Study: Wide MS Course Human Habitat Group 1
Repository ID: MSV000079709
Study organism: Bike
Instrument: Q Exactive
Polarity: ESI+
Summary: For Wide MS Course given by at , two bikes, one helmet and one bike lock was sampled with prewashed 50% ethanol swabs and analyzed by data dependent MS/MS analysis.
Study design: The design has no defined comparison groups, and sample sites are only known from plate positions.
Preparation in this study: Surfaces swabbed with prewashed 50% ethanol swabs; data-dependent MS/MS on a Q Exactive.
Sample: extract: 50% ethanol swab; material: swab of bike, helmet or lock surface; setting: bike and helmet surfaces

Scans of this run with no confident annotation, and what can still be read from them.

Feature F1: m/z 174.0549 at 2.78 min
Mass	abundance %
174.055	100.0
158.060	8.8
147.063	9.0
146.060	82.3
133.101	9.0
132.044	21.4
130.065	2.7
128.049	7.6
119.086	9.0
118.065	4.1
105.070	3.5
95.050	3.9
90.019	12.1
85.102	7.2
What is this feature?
Losses from the precursor: CO to 146.060, C2H2O to 132.044. Peaks explained: 146.060 C9H8NO+, 132.044 C8H6NO+, 128.049 C9H6N+. Ion C10H8NO2+, likely [M+H]+ of C10H7NO2; structure open.

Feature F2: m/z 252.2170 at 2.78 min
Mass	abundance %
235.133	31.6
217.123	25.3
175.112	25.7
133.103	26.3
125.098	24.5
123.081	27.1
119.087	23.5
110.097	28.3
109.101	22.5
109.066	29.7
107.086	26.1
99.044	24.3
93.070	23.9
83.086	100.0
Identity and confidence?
No formula scored well. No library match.

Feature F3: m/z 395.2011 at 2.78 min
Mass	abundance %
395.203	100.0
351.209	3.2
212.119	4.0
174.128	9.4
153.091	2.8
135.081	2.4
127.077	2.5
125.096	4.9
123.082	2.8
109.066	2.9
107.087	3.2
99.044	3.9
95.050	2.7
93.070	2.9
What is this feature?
By mass alone: 174.128 C12H16N+, 125.096 C8H13O+, 99.044 C5H7O2+. No formula scored well. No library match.

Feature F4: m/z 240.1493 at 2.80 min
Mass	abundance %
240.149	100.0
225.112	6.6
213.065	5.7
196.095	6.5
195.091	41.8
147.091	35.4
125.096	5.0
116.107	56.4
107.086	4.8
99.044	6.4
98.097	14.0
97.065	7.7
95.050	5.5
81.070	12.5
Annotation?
Losses from the precursor: C2H7N to 195.091. Fragment formulas: 195.091 C13H11N2+, 147.091 C9H11N2+, 98.097 C6H12N+, 81.070 C6H9+. Ion formula probably C15H18N3+.
Structure candidates for C15H17N3 [M+H]+, most likely first: CN(C)CC1CC1c1c[nH]c2ccc(C#N)cc12, p=0.12; 1,1-dimethyl-2,3-diphenylguanidine, CN(C)C(=Nc1ccccc1)Nc1ccccc1, p=0.07; CN(C)C1CCc2[nH]c3ccc(C#N)cc3c2C1 (in silico), p=0.03; other, p=0.78

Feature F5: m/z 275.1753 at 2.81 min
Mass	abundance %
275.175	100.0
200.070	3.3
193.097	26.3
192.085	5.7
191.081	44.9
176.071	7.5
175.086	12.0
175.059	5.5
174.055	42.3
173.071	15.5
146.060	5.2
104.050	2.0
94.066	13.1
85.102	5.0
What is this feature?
Candidate ion formulas, none certain: C16H23N2O2+ (score 0.57, explains 85%). The first would be C16H22N2O2 as [M+H]+. Under C16H23N2O2+: peaks explained: 193.097 C10H13N2O2+, 191.081 C10H11N2O2+, 174.055 C10H8NO2+, 173.071 C10H9N2O+. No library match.

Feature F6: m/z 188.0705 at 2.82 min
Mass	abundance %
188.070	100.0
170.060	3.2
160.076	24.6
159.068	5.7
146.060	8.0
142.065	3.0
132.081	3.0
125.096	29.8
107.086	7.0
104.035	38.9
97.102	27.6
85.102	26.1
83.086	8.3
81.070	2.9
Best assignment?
Losses from the precursor: CO to 160.076, C2H2O to 146.060. Ion formula probably C11H10NO2+.

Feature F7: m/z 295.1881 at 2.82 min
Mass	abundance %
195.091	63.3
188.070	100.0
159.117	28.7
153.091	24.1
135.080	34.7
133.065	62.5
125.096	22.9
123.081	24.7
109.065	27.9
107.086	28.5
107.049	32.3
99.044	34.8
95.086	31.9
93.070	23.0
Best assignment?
By mass alone: 99.044 C5H7O2+, 95.086 C7H11+, 93.070 C7H9+. No formula scored well. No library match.

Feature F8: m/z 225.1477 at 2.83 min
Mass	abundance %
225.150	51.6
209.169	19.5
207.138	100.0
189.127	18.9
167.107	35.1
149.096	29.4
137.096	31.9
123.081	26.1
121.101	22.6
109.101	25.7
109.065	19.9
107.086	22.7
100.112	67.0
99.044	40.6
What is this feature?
Losses from the precursor: H2O to 207.138, 2 H2O to 189.127. Main product ions: 207.138 C13H19O2+, 167.107 C10H15O2+, 149.096 C10H13O+, 137.096 C9H13O+, 123.081 C8H11O+, 99.044 C5H7O2+. Ion C13H21O3+, likely [M+H]+ of C13H20O3; structure open.

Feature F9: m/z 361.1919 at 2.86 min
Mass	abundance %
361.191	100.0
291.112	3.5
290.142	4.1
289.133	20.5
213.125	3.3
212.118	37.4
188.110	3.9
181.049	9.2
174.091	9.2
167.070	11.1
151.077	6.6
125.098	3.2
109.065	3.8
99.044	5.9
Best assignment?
By mass alone: 109.065 C7H9O+, 99.044 C5H7O2+. No formula scored well. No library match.

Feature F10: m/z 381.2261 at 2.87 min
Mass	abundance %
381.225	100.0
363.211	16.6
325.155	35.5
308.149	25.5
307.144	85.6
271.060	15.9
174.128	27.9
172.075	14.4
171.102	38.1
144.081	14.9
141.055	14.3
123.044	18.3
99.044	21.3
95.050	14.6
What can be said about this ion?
By mass alone: 174.128 C12H16N+, 171.102 C9H15O3+, 99.044 C5H7O2+. No formula scored well. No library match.

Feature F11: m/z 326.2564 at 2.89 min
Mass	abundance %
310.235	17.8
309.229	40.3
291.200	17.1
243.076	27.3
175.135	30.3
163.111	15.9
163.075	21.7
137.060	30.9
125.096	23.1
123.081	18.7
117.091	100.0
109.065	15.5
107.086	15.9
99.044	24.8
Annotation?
By mass alone: 125.096 C8H13O+, 117.091 C6H13O2+, 99.044 C5H7O2+. No formula scored well. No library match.

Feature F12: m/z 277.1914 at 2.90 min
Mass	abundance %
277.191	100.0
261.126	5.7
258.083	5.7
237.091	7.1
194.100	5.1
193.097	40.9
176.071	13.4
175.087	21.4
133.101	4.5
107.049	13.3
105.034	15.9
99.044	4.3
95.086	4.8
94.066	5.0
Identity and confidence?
By mass alone: 107.049 C7H7O+, 95.086 C7H11+, 94.066 C6H8N+. Candidate ion formulas, none certain: C16H25N2O2+ (score 0.29, explains 82%). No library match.

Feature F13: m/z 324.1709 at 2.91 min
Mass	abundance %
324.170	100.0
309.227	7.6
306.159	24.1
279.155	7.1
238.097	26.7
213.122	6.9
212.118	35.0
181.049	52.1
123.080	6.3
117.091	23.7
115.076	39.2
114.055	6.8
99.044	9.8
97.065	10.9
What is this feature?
Losses from the precursor: H2O to 306.159. By mass alone: 117.091 C6H13O2+, 115.076 C6H11O2+, 97.065 C6H9O+. No formula scored well. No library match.

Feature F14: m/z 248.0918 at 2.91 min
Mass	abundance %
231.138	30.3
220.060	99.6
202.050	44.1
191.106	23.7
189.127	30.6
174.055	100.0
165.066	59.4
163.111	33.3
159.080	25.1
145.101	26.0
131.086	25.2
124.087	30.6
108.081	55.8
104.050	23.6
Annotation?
Losses from the precursor: C2H4 to 220.060, C2H6O to 202.050. By mass alone: 145.101 C11H13+, 124.087 C6H10N3+, 108.081 C7H10N+. No formula scored well. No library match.

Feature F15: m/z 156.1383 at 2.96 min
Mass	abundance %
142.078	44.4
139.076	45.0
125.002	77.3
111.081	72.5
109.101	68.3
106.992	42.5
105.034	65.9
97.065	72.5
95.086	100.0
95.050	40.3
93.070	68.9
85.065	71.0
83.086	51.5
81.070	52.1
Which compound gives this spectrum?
Losses from the precursor: C2H7N to 111.081, C3H9N to 97.065. Fragments: 111.081 C7H11O+, 97.065 C6H9O+, 95.086 C7H11+. Ion formula C9H18NO+; adduct and structure open.
